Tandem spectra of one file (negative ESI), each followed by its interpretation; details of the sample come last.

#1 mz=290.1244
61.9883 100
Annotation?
Best ion formula, uncertain: C12H20NO7-. CE 27.5.

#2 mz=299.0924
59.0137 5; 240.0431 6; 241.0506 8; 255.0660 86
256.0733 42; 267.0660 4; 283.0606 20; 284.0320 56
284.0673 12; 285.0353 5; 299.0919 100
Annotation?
Likely formula C17H16O5 ([M-H]-, ion C17H15O5-). CE 27.5.

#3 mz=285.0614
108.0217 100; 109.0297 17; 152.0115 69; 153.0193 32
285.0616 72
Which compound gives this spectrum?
[M-H]- of C12H14O8; a weak lead is O=C(O)c1cc(OC2OCC(O)C(O)C2O)ccc1O or something close to it. CE 27.5.
Candidates for C12H14O8 [M-H]-, with the chance of each: O=C(O)c1cc(OC2OCC(O)C(O)C2O)ccc1O: 0.41; 2,3-dihydroxybenzoic acid, O=C(O)c1cccc(OC2OCC(O)C(O)C2O)c1O: 0.04; something else: 0.55
Assigned peaks: 108.0217 = C6H4O2-•; 109.0297 = C6H5O2-; 152.0115 = C7H4O4-•; 153.0193 = C7H5O4-; 285.0616 = C12H13O8- precursor

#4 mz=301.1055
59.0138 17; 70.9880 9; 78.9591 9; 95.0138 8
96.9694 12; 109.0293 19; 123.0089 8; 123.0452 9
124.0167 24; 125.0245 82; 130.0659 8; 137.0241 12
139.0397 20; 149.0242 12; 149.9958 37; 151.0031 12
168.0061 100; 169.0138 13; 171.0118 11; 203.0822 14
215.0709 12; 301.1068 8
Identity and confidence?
By mass alone: 130.0659 C9H8N-, 125.0245 C6H5O3-, 123.0452 C7H7O2-, 95.0138 C5H3O2-, 59.0138 C2H3O2-. Formula candidates: C10H22O8P-, score 0.48. CE 27.5.

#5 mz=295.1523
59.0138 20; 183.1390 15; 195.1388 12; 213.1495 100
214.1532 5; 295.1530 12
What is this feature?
By mass alone: 59.0138 C2H3O2-. Formula candidates: C14H22F3O3-, score 0.09. CE 27.5.

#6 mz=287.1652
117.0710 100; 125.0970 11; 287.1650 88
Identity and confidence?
A weak lead: FA 18:6;O, C18H24O3, [M-H]-. CE 27.5.
Assigned peaks: 117.0710 = C9H9-; 125.0970 = C8H13O-; 287.1650 = C18H23O3- precursor

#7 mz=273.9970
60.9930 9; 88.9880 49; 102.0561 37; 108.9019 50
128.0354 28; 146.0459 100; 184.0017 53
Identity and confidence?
No confident match or formula. CE 27.5.

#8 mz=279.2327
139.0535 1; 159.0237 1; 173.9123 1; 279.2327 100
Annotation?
Best ion formula, uncertain: C18H31O2-. CE 27.5.

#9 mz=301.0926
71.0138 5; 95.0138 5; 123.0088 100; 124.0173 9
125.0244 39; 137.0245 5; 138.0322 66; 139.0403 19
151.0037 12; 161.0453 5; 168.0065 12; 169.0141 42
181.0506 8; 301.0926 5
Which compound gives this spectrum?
[M-H]- of C13H18O8; a weak lead is Tachioside, COc1cc(OC2OC(CO)C(O)C(O)C2O)ccc1O or something close to it. Likely class: Organooxygen compounds. CE 27.5.
Candidates for C13H18O8 [M-H]-, with the chance of each: Tachioside, COc1cc(OC2OC(CO)C(O)C(O)C2O)ccc1O: 0.18; Methoxybenzenediol + O-Hex, COc1cc(O)ccc1OC1OC(CO)C(O)C(O)C1O: 0.05; something else: 0.77
Assigned peaks: 71.0138 = C3H3O2-; 95.0138 = C5H3O2-; 125.0244 = C6H5O3-; 137.0245 = C7H5O3-; 138.0322 = C7H6O3-•; 139.0403 = C7H7O3-; 161.0453 = C6H9O5-; 168.0065 = C7H4O5-•; 169.0141 = C7H5O5-; 181.0506 = C9H9O4-; 301.0926 = C13H17O8- precursor

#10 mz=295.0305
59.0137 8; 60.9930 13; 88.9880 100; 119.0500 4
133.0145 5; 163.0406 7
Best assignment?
Formula candidates: C9H11O11-, score 0.90. The first would be C9H12O11 as [M-H]-. If C9H11O11-: main product ions: 133.0145 C4H5O5-, 88.9880 C2HO4-, 60.9930 CHO3-, 59.0137 C2H3O2-. CE 27.5.

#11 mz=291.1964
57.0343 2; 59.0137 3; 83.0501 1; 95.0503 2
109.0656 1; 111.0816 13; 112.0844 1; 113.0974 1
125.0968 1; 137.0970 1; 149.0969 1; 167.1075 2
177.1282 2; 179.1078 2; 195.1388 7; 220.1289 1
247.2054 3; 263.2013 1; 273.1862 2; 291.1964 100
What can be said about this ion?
Likely formula C18H28O3 ([M-H]-, ion C18H27O3-). Likely class: Fatty Acyls. CE 27.5.
Assigned peaks: 57.0343 = C3H5O-; 59.0137 = C2H3O2-; 83.0501 = C5H7O-; 95.0503 = C6H7O-; 109.0656 = C7H9O-; 111.0816 = C7H11O-; 113.0974 = C7H13O-; 125.0968 = C8H13O-; 137.0970 = C9H13O-; 149.0969 = C10H13O-; 167.1075 = C10H15O2-; 177.1282 = C12H17O-; 179.1078 = C11H15O2-; 195.1388 = C12H19O2- (loss of C6H8O); 263.2013 = C17H27O2- (loss of CO); 273.1862 = C18H25O2- (loss of H2O); 291.1964 = C18H27O3- precursor

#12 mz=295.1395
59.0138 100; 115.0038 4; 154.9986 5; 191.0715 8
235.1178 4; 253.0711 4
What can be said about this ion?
Likely formula C10H20O6 ([M+CH3COO]-, ion C12H23O8-). CE 27.5.
Assigned peaks: 59.0138 = C2H3O2-; 115.0038 = C4H3O4-; 191.0715 = C11H11O3-

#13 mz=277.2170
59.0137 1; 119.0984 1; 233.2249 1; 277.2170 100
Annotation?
A weak lead: FA 18:3, C18H30O2, [M-H]-. CE 27.5.

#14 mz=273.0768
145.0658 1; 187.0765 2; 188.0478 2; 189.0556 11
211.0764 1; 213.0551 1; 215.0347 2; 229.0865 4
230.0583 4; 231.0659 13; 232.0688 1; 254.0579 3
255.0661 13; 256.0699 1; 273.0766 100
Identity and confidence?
[M-H]- of C15H14O5; a weak lead is atrochrysone, CC1(O)CC(=O)c2c(cc3cc(O)cc(O)c3c2O)C1 or something close to it. CE 27.5.
Candidates for C15H14O5 [M-H]-, with the chance of each: atrochrysone, CC1(O)CC(=O)c2c(cc3cc(O)cc(O)c3c2O)C1: 0.35; 3,6,9-trihydroxy-3,7-dimethyl-2H-benzo[f]chromen-1-one, Cc1cc(O)cc2c3c(cc(O)c12)OC(C)(O)CC3=O: 0.05; something else: 0.60
Assigned peaks: 145.0658 = C10H9O-; 187.0765 = C12H11O2- (loss of C3H2O3); 188.0478 = C11H8O3-•; 189.0556 = C11H9O3- (loss of C4H4O2); 211.0764 = C14H11O2- (loss of CH2O3); 215.0347 = C12H7O4- (loss of C3H6O); 229.0865 = C14H13O3- (loss of CO2); 230.0583 = C13H10O4-•; 231.0659 = C13H11O4- (loss of C2H2O); 254.0579 = C15H10O4-•; 255.0661 = C15H11O4- (loss of H2O); 273.0766 = C15H13O5- precursor

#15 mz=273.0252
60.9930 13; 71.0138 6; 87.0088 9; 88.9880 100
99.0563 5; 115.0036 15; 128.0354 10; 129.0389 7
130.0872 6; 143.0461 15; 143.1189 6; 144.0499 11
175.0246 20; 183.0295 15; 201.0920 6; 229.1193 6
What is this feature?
Best ion formula, uncertain: C10H9O9-. CE 27.5.
Assigned peaks: 60.9930 = CHO3-; 71.0138 = C3H3O2-; 87.0088 = C3H3O3-; 88.9880 = C2HO4-; 115.0036 = C4H3O4-; 175.0246 = C6H7O6- (loss of C4H2O3); 183.0295 = C8H7O5- (loss of C2H2O4)

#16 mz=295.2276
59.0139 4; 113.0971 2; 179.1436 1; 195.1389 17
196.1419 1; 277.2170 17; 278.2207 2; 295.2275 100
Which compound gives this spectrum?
A weak lead: FA 18:2;O, C18H32O3, [M-H]-. CE 27.5.
Assigned peaks: 59.0139 = C2H3O2-; 113.0971 = C7H13O-; 179.1436 = C12H19O-; 195.1389 = C12H19O2-; 277.2170 = C18H29O2- (loss of H2O); 295.2275 = C18H31O3- precursor

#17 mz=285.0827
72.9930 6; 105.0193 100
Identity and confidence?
[M-H]- of C9H18O10; best candidate, uncertain: O=C(OC(O)C(O)C(O)C(O)C(O)CO)C(O)CO. CE 27.5.
Candidates for C9H18O10 [M-H]-, with the chance of each: O=C(OC(O)C(O)C(O)C(O)C(O)CO)C(O)CO: 0.69; 3-(1,2,3,4,5,6-hexahydroxyhexoxy)-2-hydroxypropanoic acid, O=C(O)C(O)COC(O)C(O)C(O)C(O)C(O)CO: 0.05; something else: 0.26
Assigned peaks: 72.9930 = C2HO3-; 105.0193 = C3H5O4-

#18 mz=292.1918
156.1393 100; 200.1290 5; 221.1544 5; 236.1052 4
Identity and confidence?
Likely Nonivamide, CCCCCCCCC(=O)NCc1ccc(O)c(OC)c1 (C17H27NO3, [M-H]-). CE 27.5.
Candidates for C17H27NO3 [M-H]-, with the chance of each: Nonivamide, CCCCCCCCC(=O)NCc1ccc(O)c(OC)c1: 0.74; Nordihydrocapsaicin, COc1cc(CNC(=O)CCCCCC(C)C)ccc1O: 0.16; something else: 0.10
Assigned peaks: 156.1393 = C9H18NO-; 200.1290 = C10H18NO3- (loss of C7H8); 221.1544 = C14H21O2- (loss of C3H5NO)

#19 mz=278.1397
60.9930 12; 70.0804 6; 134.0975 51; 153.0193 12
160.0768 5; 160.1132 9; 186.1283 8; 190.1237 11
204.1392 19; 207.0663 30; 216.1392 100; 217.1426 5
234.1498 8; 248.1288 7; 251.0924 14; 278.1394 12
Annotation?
Likely formula C15H21NO4 ([M-H]-, ion C15H20NO4-). CE 27.5.
Assigned peaks: 60.9930 = CHO3-; 134.0975 = C9H12N-; 153.0193 = C7H5O4-; 160.0768 = C10H10NO-; 160.1132 = C11H14N-; 186.1283 = C13H16N- (loss of C2H4O4); 190.1237 = C12H16NO- (loss of C3H4O3); 204.1392 = C13H18NO- (loss of C2H2O3); 207.0663 = C11H11O4- (loss of C4H9N); 216.1392 = C14H18NO- (loss of CH2O3); 234.1498 = C14H20NO2- (loss of CO2); 248.1288 = C14H18NO3- (loss of CH2O); 278.1394 = C15H20NO4- precursor

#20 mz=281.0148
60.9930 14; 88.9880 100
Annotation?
Likely formula C8H10O11 ([M-H]-, ion C8H9O11-). CE 27.5.
Assigned peaks: 60.9930 = CHO3-; 88.9880 = C2HO4-

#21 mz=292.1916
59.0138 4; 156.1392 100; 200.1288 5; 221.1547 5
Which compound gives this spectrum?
Likely Nonivamide, CCCCCCCCC(=O)NCc1ccc(O)c(OC)c1 (C17H27NO3, [M-H]-). Likely class: Phenols. CE 27.5.
Candidates for C17H27NO3 [M-H]-, with the chance of each: Nonivamide, CCCCCCCCC(=O)NCc1ccc(O)c(OC)c1: 0.74; Nordihydrocapsaicin, COc1cc(CNC(=O)CCCCCC(C)C)ccc1O: 0.16; something else: 0.10
Assigned peaks: 59.0138 = C2H3O2-; 156.1392 = C9H18NO-; 200.1288 = C10H18NO3- (loss of C7H8); 221.1547 = C14H21O2- (loss of C3H5NO)

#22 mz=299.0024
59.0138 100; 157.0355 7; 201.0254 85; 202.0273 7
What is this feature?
Mass differences fit H3PO4 to 201.0254. By mass alone: 59.0138 C2H3O2-. CE 27.5.

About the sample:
Study organism: Pleuropterus multiflorus
MS platform: Q Exactive
Study: Reference metabolome of Pleuropterus multiflorus, several tissues, redundant spectra removed
